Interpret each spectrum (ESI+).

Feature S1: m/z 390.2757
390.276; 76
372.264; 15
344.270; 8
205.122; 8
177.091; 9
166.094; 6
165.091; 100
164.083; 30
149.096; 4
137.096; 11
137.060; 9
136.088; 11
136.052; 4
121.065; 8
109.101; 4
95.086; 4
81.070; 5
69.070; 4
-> Ion formula probably C24H37O4+. The selected precursor is its M+1 isotope peak. (p = 0.73). RT 484 s.

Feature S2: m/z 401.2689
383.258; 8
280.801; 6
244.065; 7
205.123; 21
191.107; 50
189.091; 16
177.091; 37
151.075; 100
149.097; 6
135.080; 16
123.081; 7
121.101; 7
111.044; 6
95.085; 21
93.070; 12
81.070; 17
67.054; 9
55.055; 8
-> Tentatively 11'-carboxy-gamma-tocotrienol, CC(=CCCC1(C)CCc2cc(O)c(C)c(C)c2O1)CCC=C(C)CCC(=O)O (C25H36O4, [M+H]+). Class: Prenol lipids. (p = 0.55). RT 485 s.
Peak assignments: m/z 383.258 C25H35O3+ loss of H2O; m/z 205.123 C13H17O2+ loss of C12H20O2; m/z 191.107 C12H15O2+; m/z 189.091 C12H13O2+; m/z 177.091 C11H13O2+; m/z 151.075 C9H11O2+; m/z 149.097 C10H13O+; m/z 135.080 C9H11O+; m/z 123.081 C8H11O+; m/z 121.101 C9H13+; m/z 111.044 C6H7O2+; m/z 95.085 C7H11+; m/z 93.070 C7H9+; m/z 81.070 C6H9+; m/z 67.054 C5H7+; m/z 55.055 C4H7+
Candidates for C25H36O4 [M+H]+, with the chance of each: 11'-carboxy-gamma-tocotrienol, CC(=CCCC1(C)CCc2cc(O)c(C)c(C)c2O1)CCC=C(C)CCC(=O)O 55%; other 45%

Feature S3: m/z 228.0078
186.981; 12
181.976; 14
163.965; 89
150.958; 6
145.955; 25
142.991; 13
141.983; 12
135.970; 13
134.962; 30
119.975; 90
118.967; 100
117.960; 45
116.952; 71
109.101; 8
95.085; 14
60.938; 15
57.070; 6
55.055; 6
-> Likely inorganic or metal-containing ion. (p = 0.80). RT 485 s.

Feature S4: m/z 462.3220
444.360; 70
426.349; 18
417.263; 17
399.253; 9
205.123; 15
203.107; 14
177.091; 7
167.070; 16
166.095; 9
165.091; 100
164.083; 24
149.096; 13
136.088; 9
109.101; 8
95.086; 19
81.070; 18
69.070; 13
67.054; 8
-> Ion formula probably C27H44NO5+. (p = 0.70). RT 486 s.
Peak assignments: m/z 417.263 C25H37O5+ loss of C2H7N; m/z 399.253 C25H35O4+ loss of C2H9NO; m/z 205.123 C13H17O2+; m/z 203.107 C13H15O2+; m/z 177.091 C11H13O2+; m/z 167.070 C9H11O3+; m/z 165.091 C10H13O2+; m/z 149.096 C10H13O+; m/z 109.101 C8H13+; m/z 95.086 C7H11+; m/z 81.070 C6H9+; m/z 69.070 C5H9+; m/z 67.054 C5H7+

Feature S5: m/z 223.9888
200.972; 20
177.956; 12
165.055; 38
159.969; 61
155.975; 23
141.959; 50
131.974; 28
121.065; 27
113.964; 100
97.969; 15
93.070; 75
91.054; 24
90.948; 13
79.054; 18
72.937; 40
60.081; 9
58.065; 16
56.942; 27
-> Likely inorganic or metal-containing ion. (p = 0.80). RT 486 s.

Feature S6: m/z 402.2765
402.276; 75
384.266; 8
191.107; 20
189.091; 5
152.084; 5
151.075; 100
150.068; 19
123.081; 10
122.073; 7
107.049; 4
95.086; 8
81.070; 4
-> Ion formula probably C25H37O4+. The selected precursor is its M+1 isotope peak. (p = 0.70). RT 487 s.

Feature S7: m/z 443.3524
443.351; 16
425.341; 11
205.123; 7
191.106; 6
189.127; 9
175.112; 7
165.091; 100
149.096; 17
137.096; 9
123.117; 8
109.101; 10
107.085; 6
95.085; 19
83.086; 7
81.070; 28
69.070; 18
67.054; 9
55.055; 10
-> Ion formula C29H47O3+; adduct and structure open. Class: Prenol lipids. This scan alone may not settle the call. (p = 0.98). RT 488 s.
Peak assignments: m/z 443.351 C29H47O3+ (precursor); m/z 425.341 C29H45O2+ loss of H2O; m/z 205.123 C13H17O2+; m/z 191.106 C12H15O2+; m/z 189.127 C13H17O+; m/z 175.112 C12H15O+; m/z 165.091 C10H13O2+; m/z 149.096 C10H13O+; m/z 137.096 C9H13O+; m/z 123.117 C9H15+; m/z 109.101 C8H13+; m/z 107.085 C8H11+; m/z 95.085 C7H11+; m/z 83.086 C6H11+; m/z 81.070 C6H9+; m/z 69.070 C5H9+; m/z 67.054 C5H7+; m/z 55.055 C4H7+

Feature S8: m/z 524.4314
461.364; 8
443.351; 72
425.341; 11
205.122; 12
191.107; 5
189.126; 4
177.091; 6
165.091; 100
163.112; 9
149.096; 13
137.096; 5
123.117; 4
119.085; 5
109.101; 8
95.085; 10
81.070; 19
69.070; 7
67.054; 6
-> Likely formula C31H54O5 ([M+NH4]+, ion C31H58NO5+). Class: Prenol lipids. (p = 0.88). RT 488 s.
Peak assignments: m/z 461.364 C29H49O4+ loss of C2H9NO; m/z 443.351 C29H47O3+ loss of C2H11NO2; m/z 425.341 C29H45O2+ loss of C2H13NO3; m/z 205.122 C13H17O2+; m/z 191.107 C12H15O2+; m/z 189.126 C13H17O+; m/z 177.091 C11H13O2+; m/z 165.091 C10H13O2+; m/z 163.112 C11H15O+; m/z 149.096 C10H13O+; m/z 137.096 C9H13O+; m/z 123.117 C9H15+; m/z 119.085 C9H11+; m/z 109.101 C8H13+; m/z 95.085 C7H11+; m/z 81.070 C6H9+; m/z 69.070 C5H9+; m/z 67.054 C5H7+

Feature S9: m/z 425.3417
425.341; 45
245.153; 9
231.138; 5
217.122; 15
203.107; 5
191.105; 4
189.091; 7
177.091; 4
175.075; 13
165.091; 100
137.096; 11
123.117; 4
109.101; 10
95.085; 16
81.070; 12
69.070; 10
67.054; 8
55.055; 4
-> Tentatively alpha-Tocotrienol, CC(C)=CCCC(C)=CCCC(C)=CCCC1(C)CCc2c(C)c(O)c(C)c(C)c2O1 (C29H44O2, [M+H]+). Class: Prenol lipids. (p = 0.50). RT 488 s.
Peak assignments: m/z 425.341 C29H45O2+ (precursor); m/z 245.153 C16H21O2+ loss of C13H24; m/z 231.138 C15H19O2+ loss of C14H26; m/z 217.122 C14H17O2+; m/z 203.107 C13H15O2+; m/z 189.091 C12H13O2+; m/z 177.091 C11H13O2+; m/z 175.075 C11H11O2+; m/z 165.091 C10H13O2+; m/z 137.096 C9H13O+; m/z 123.117 C9H15+; m/z 109.101 C8H13+; m/z 95.085 C7H11+; m/z 81.070 C6H9+; m/z 69.070 C5H9+; m/z 67.054 C5H7+
Candidates, with the chance of each: alpha-Tocotrienol, CC(C)=CCCC(C)=CCCC(C)=CCCC1(C)CCc2c(C)c(O)c(C)c(C)c2O1 as [M+H]+ 50%; C=C(CCC=C(C)CCC=C(C)CCC=C(C)C)CCc1c(C)c(O)c(C)c(C)c1O as [M+H]+ 10%; 13'-carboxy-alpha-tocopherol, Cc1c(C)c2c(c(C)c1O)CCC(C)(CCCC(C)CCCC(C)CCCC(C)C(=O)O)O2 as [M+H-2H2O]+ 6%; C=CC(=C(C)CCC=C(C)CCCC(C)C)C1(C)CCc2c(C)c(O)c(C)c(C)c2O1 as [M+H]+ 4%; CC(C)=CCCC(C)=CCCC(C)=CCCC(C)(O)CCc1c(C)c(O)c(C)c(C)c1O as [M+H-H2O]+ 4%; other 26%

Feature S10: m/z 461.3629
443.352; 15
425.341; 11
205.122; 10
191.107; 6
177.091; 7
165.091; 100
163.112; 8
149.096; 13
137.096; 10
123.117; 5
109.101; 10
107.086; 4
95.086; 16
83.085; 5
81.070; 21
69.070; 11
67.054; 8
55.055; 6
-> Ion formula C29H49O4+; adduct and structure open. Class: Prenol lipids. This scan alone may not settle the call. (p = 0.93). RT 489 s.
Peak assignments: m/z 443.352 C29H47O3+ loss of H2O; m/z 425.341 C29H45O2+ loss of 2 H2O; m/z 205.122 C13H17O2+; m/z 191.107 C12H15O2+; m/z 177.091 C11H13O2+; m/z 165.091 C10H13O2+; m/z 163.112 C11H15O+; m/z 149.096 C10H13O+; m/z 137.096 C9H13O+; m/z 123.117 C9H15+; m/z 109.101 C8H13+; m/z 95.086 C7H11+; m/z 83.085 C6H11+; m/z 81.070 C6H9+; m/z 69.070 C5H9+; m/z 67.054 C5H7+; m/z 55.055 C4H7+
Candidates for C29H48O4 [M+H]+, with the chance of each: 13'-carboxy-alpha-tocopherol, Cc1c(C)c2c(c(C)c1O)CCC(C)(CCCC(C)CCCC(C)CCCC(C)C(=O)O)O2 24%; other 76%

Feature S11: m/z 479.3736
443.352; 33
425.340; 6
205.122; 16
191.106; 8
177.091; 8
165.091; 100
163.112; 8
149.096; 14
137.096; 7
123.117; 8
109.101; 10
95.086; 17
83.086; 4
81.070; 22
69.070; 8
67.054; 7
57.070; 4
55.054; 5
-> Likely formula C29H50O5 ([M+H]+, ion C29H51O5+). Class: Prenol lipids. This scan alone may not settle the call. (p = 0.87). RT 489 s.
Peak assignments: m/z 443.352 C29H47O3+ loss of 2 H2O; m/z 425.340 C29H45O2+ loss of 3 H2O; m/z 205.122 C13H17O2+; m/z 191.106 C12H15O2+; m/z 177.091 C11H13O2+; m/z 165.091 C10H13O2+; m/z 163.112 C11H15O+; m/z 149.096 C10H13O+; m/z 137.096 C9H13O+; m/z 123.117 C9H15+; m/z 109.101 C8H13+; m/z 95.086 C7H11+; m/z 81.070 C6H9+; m/z 69.070 C5H9+; m/z 67.054 C5H7+; m/z 55.054 C4H7+
Candidates for C29H50O5 [M+H]+, with the chance of each: Cc1c(C)c2c(c(C)c1O)CCC(C)(CCCC(C)CCCC(C)(O)CCC(O)C(C)(C)O)O2 25%; CCC(O)C(O)CCC(C)(O)CCCC(C)CCCC1(C)CCc2c(C)c(O)c(C)c(C)c2O1 5%; Cc1c(C)c2c(c(C)c1O)CCC(C)(CCCC(CO)CCCC(CO)CCCC(C)CO)O2 4%; other 66%

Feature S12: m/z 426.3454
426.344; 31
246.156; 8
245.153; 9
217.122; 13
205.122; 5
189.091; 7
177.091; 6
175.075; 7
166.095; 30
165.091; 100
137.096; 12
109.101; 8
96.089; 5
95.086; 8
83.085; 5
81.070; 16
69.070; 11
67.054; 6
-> Small ions: 69.070 C5H9+. RT 489 s.

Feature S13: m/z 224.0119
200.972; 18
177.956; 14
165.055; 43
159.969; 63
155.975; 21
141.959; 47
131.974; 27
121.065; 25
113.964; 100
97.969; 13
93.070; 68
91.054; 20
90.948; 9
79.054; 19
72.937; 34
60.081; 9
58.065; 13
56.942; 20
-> Likely inorganic or metal-containing ion. (p = 0.80). RT 490 s.

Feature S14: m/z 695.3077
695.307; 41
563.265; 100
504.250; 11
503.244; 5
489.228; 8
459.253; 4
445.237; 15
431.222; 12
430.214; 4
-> Ion formula probably C39H43N4O8+. (p = 0.65). RT 490 s.
Candidates for C39H42N4O8 [M+H]+, with the chance of each: C=Cc1c(C)c2cc3[nH]c(cc4nc(cc5nc(cc1[nH]2)C(C)=C5CCC(=O)OC1OC(CO)C(O)C1O)C(CCC(=O)O)=C4C)c(C)c3C=C 25%; C=CC1=C(C)C2=CC3=NC(=CC4=NC(=CC5=NC(=CC1=N2)C(C)=C5CC)C(C)=C4CCC(=O)O)C(CCC(=O)OC1OCC(O)C(O)C1O)=C3C (in silico) 4%; other 71%

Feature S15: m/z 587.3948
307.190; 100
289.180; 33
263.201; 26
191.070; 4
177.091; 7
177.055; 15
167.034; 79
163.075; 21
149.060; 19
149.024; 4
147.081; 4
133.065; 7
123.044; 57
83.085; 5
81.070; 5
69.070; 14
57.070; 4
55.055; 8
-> Tentatively Integracin B, CCCC(O)CCCCCCCc1cc(O)cc(O)c1C(=O)OC(CCC)CCCCCCCc1cc(O)cc(O)c1 or a related isomer (C35H54O7, [M+H]+). (p = 0.60). RT 492 s.
Peak assignments: m/z 307.190 C18H27O4+; m/z 289.180 C18H25O3+; m/z 263.201 C17H27O2+; m/z 177.091 C11H13O2+; m/z 177.055 C10H9O3+; m/z 167.034 C8H7O4+; m/z 163.075 C10H11O2+; m/z 149.060 C9H9O2+; m/z 133.065 C9H9O+; m/z 123.044 C7H7O2+; m/z 83.085 C6H11+; m/z 81.070 C6H9+; m/z 69.070 C5H9+; m/z 57.070 C4H9+; m/z 55.055 C4H7+
Candidates for C35H54O7 [M+H]+, with the chance of each: Integracin B, CCCC(O)CCCCCCCc1cc(O)cc(O)c1C(=O)OC(CCC)CCCCCCCc1cc(O)cc(O)c1 60%; other 40%

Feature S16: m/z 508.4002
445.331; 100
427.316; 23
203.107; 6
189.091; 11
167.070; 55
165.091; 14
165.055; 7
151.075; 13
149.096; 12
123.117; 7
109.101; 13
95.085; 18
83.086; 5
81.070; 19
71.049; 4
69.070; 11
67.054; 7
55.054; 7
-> Likely formula C30H50O5 ([M+NH4]+, ion C30H54NO5+). This scan alone may not settle the call. (p = 0.78). RT 493 s.
Peak assignments: m/z 445.331 C28H45O4+ loss of C2H9NO; m/z 203.107 C13H15O2+; m/z 189.091 C12H13O2+; m/z 167.070 C9H11O3+; m/z 165.091 C10H13O2+; m/z 165.055 C9H9O3+; m/z 151.075 C9H11O2+; m/z 149.096 C10H13O+; m/z 123.117 C9H15+; m/z 109.101 C8H13+; m/z 95.085 C7H11+; m/z 83.086 C6H11+; m/z 81.070 C6H9+; m/z 71.049 C4H7O+; m/z 69.070 C5H9+; m/z 67.054 C5H7+; m/z 55.054 C4H7+

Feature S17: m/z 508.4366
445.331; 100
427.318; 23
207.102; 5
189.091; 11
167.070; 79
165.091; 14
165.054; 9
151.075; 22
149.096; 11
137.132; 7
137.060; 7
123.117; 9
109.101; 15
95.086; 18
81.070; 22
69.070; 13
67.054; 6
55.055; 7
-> Likely formula C31H54O4 ([M+NH4]+, ion C31H58NO4+). This scan alone may not settle the call. (p = 0.83). RT 493 s.
Peak assignments: m/z 207.102 C12H15O3+; m/z 189.091 C12H13O2+; m/z 167.070 C9H11O3+; m/z 165.091 C10H13O2+; m/z 165.054 C9H9O3+; m/z 151.075 C9H11O2+; m/z 149.096 C10H13O+; m/z 137.132 C10H17+; m/z 137.060 C8H9O2+; m/z 123.117 C9H15+; m/z 109.101 C8H13+; m/z 95.086 C7H11+; m/z 81.070 C6H9+; m/z 69.070 C5H9+; m/z 67.054 C5H7+; m/z 55.055 C4H7+

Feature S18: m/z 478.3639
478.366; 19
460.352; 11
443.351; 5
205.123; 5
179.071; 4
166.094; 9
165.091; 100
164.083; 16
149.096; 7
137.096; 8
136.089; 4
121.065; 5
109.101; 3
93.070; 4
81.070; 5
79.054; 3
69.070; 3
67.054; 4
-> Mass differences fit H2O to 460.352. Candidate ion formulas, none certain: C27H48N3O4+ (97% of fragment height). RT 496 s.

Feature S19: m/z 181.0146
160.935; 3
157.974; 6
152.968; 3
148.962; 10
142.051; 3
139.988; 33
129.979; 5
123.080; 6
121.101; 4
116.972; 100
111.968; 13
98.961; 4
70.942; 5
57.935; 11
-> Likely inorganic or metal-containing ion. (p = 0.80). RT 496 s.

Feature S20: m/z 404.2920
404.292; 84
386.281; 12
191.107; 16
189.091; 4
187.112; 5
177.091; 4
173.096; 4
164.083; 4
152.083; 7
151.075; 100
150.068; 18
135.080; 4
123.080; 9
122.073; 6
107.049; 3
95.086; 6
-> Mass differences fit H2O to 386.281. Candidate ion formulas, none certain: C23H38N3O3+ (100% of fragment height). If right, neutral C23H37N3O3, [M+H]+. Under C23H38N3O3+: assigned ions: 386.281 C23H36N3O2+, 191.107 C12H15O2+, 189.091 C12H13O2+, 187.112 C13H15O+, 177.091 C11H13O2+, 152.083 C7H10N3O+, 151.075 C9H11O2+, 150.068 C7H8N3O+, 123.080 C8H11O+, 122.073 C6H8N3+, 95.086 C7H11+. RT 498 s.

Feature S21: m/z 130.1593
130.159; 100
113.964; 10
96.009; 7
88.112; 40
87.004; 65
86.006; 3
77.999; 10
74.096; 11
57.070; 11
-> Ion formula C8H20N+; adduct and structure open. May be an in-source fragment. RT 500 s.

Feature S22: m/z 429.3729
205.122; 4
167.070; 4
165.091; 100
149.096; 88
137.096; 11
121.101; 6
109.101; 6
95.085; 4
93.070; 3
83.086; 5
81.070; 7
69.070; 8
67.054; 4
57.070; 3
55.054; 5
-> Likely formula C29H48O2 ([M+H]+, ion C29H49O2+). Class: Prenol lipids. (p = 0.74). RT 501 s.
Peak assignments: m/z 205.122 C13H17O2+; m/z 165.091 C10H13O2+; m/z 149.096 C10H13O+; m/z 137.096 C9H13O+; m/z 121.101 C9H13+; m/z 109.101 C8H13+; m/z 95.085 C7H11+; m/z 83.086 C6H11+; m/z 81.070 C6H9+; m/z 69.070 C5H9+; m/z 67.054 C5H7+; m/z 55.054 C4H7+
Candidates for C29H48O2 [M+H]+, with the chance of each: Cc1c(C)c2c(c(C)c1O)CCC(C)(C=CCC(C)CCCC(C)CCCC(C)C)O2 29%; CCCCCCCCCCCCCC=CCC1(C)CCc2c(C)c(O)c(C)c(C)c2O1 3%; C=C(C)C(CCC(C)CCCC(C)C)CCC1(C)CCc2c(C)c(O)c(C)c(C)c2O1 3%; other 65%

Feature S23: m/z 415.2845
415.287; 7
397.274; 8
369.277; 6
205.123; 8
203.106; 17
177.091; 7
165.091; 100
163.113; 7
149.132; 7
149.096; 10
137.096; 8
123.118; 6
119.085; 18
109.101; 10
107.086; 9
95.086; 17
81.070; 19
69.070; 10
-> Tentatively 11'-Carboxy-alpha-tocotrienol, CC(=CCCC1(C)CCc2c(C)c(O)c(C)c(C)c2O1)CCC=C(C)CCC(=O)O or a related isomer (C26H38O4, [M+H]+). (p = 0.51). RT 501 s.
Peak assignments: m/z 415.287 C26H39O4+ (precursor); m/z 397.274 C26H37O3+ loss of H2O; m/z 369.277 C25H37O2+ loss of CH2O2; m/z 205.123 C13H17O2+; m/z 203.106 C13H15O2+; m/z 177.091 C11H13O2+; m/z 165.091 C10H13O2+; m/z 163.113 C11H15O+; m/z 149.132 C11H17+; m/z 149.096 C10H13O+; m/z 137.096 C9H13O+; m/z 123.118 C9H15+; m/z 119.085 C9H11+; m/z 109.101 C8H13+; m/z 107.086 C8H11+; m/z 95.086 C7H11+; m/z 81.070 C6H9+; m/z 69.070 C5H9+
Candidates for C26H38O4 [M+H]+, with the chance of each: 11'-Carboxy-alpha-tocotrienol, CC(=CCCC1(C)CCc2c(C)c(O)c(C)c(C)c2O1)CCC=C(C)CCC(=O)O 41%; other 59%

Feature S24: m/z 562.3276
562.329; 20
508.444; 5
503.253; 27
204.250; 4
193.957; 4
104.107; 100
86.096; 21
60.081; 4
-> Tentatively the lipid LPC 18:0 (C26H54NO7P, [M+K]+). (p = 0.56). RT 502 s.
Peak assignments: m/z 562.329 C26H54KNO7P+ (precursor); m/z 503.253 C23H45KO7P+ loss of C3H9N; m/z 104.107 C5H14NO+; m/z 86.096 C5H12N+; m/z 60.081 C3H10N+

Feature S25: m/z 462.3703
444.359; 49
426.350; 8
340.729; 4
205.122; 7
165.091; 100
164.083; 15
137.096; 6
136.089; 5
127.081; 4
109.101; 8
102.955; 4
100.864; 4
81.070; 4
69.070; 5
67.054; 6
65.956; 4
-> Mass differences fit H2O to 444.359. Candidate ion formulas, none certain: C27H48N3O3+ (80% of fragment height); C25H53NO4P+ (80% of fragment height). If right, neutral C27H47N3O3, [M+H]+. Under C27H48N3O3+: fragments: 444.359 C27H46N3O2+, 426.350 C27H44N3O+, 205.122 C13H17O2+, 165.091 C10H13O2+, 164.083 C8H10N3O+, 137.096 C9H13O+, 109.101 C8H13+, 81.070 C6H9+, 69.070 C5H9+, 67.054 C5H7+. RT 504 s.

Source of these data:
Species: Mus musculus
Mass spectrometer: Q Exactive
Title: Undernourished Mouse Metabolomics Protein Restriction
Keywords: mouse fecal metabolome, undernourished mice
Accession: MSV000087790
